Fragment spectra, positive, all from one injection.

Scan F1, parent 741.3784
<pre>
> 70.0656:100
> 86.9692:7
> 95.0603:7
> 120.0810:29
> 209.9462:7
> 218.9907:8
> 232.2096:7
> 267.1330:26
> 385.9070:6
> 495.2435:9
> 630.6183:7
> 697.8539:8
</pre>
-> Low-mass fragments fit 120.0810 C8H10N+, 95.0603 C5H7N2+, 70.0656 C4H8N+. Often a marker: 120.0810 (phenylalanine immonium), 70.0656 (proline immonium); isomers are possible. RT = 4.3 min

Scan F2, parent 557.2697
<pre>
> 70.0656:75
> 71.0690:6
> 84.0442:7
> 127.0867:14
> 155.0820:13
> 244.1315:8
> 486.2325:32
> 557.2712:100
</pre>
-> C25H38N6NaO7+; most likely C25H38N6O7 as [M+Na]+. No structure assigned. Likely class: Polypeptides. This ion alone may not settle the call. Estimated probability 0.86. RT = 0.7 min

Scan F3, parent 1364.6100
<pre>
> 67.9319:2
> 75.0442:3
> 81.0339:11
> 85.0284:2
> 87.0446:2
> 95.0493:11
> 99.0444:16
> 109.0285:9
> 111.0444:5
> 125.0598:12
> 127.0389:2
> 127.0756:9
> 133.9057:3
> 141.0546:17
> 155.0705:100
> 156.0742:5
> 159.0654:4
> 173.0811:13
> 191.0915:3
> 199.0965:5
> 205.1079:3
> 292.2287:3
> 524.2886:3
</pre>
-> Low-mass fragments fit 155.0705 C8H11O3+, 141.0546 C7H9O3+, 125.0598 C7H9O2+, 99.0444 C5H7O2+, 95.0493 C6H7O+. RT = 5.3 min

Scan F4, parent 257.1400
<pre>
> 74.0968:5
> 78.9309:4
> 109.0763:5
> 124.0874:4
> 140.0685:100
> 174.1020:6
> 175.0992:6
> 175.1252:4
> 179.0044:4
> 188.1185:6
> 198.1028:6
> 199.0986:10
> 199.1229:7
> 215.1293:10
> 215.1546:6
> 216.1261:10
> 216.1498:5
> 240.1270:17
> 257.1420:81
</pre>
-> Low-mass fragments fit 109.0763 C6H9N2+, 74.0968 C4H12N+. RT = 11.8 min

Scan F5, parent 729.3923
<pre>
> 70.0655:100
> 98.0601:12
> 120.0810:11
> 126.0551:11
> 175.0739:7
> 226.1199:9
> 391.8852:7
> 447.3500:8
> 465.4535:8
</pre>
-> Low-mass fragments fit 126.0551 C6H8NO2+, 120.0810 C8H10N+, 98.0601 C5H8NO+, 70.0655 C4H8N+. Often a marker: 70.0655 (proline immonium); isomers are possible. RT = 4.5 min

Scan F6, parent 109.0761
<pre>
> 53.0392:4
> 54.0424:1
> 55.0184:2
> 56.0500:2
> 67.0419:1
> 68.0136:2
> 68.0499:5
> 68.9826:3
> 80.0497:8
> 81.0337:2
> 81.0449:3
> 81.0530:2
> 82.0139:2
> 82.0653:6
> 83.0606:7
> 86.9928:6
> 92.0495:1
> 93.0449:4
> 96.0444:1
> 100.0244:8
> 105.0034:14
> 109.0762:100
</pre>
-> Fragment formulas: 93.0449 C5H5N2+, 83.0606 C4H7N2+, 82.0653 C5H8N+, 80.0497 C5H6N+, 68.0499 C4H6N+, 53.0392 C4H5+. The ion is C6H9N2+. RT = 0.3 min

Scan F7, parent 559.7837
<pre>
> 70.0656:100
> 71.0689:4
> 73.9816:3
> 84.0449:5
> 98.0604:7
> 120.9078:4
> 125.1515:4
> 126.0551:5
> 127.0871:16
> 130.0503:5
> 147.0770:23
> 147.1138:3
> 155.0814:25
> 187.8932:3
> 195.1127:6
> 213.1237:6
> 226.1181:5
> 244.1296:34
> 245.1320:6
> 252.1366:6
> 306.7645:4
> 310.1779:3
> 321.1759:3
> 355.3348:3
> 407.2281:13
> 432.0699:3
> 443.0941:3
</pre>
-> Low-mass fragments fit 147.0770 C5H11N2O3+, 130.0503 C5H8NO3+, 127.0871 C6H11N2O+, 98.0604 C5H8NO+, 70.0656 C4H8N+. Often a marker: 70.0656 (proline immonium); isomers are possible. RT = 1.8 min

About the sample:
Sample origin: Homo sapiens
Instrument: Q Exactive
Study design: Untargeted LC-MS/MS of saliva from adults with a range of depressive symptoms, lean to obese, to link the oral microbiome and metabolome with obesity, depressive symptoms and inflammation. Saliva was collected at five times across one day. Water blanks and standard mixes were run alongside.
This injection: material: saliva; extract: 80% methanol; time: 19:00 h
Dataset: SEED - Saliva Dataset
Tags: saliva, human, SEED
